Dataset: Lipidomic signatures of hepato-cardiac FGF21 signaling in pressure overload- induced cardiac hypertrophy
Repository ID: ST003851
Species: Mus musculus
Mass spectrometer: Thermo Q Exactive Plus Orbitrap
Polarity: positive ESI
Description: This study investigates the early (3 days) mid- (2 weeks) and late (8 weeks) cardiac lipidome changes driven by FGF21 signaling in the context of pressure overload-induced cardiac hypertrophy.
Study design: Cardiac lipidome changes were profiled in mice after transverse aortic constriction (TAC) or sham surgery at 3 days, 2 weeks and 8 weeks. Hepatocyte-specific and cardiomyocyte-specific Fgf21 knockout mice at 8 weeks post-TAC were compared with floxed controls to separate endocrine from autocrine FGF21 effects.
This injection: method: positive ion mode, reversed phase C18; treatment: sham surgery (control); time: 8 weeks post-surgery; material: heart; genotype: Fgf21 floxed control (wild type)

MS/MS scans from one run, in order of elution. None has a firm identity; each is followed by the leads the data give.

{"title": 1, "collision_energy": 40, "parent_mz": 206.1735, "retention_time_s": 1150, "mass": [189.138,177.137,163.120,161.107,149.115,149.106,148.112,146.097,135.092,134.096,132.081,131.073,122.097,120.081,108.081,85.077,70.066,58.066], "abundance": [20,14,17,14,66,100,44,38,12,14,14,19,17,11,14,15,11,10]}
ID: Ion formula probably C13H21N2+. What was isolated is the M+1 isotope of that ion. The spectrum may be mixed.

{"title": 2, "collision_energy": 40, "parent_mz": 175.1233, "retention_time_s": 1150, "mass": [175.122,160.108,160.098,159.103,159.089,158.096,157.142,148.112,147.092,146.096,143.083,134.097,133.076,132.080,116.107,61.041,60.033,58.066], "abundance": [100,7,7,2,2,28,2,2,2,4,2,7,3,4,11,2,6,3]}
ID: Mass differences fit NH3 to 158.096.

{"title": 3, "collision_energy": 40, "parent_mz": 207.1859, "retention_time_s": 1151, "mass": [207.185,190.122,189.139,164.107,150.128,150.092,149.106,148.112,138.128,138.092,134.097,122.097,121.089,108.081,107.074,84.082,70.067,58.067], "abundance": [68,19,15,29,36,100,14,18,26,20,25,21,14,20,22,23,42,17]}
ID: Ion formula probably C13H23N2+. This spectrum alone may not be enough to confirm it. The spectrum may be mixed.
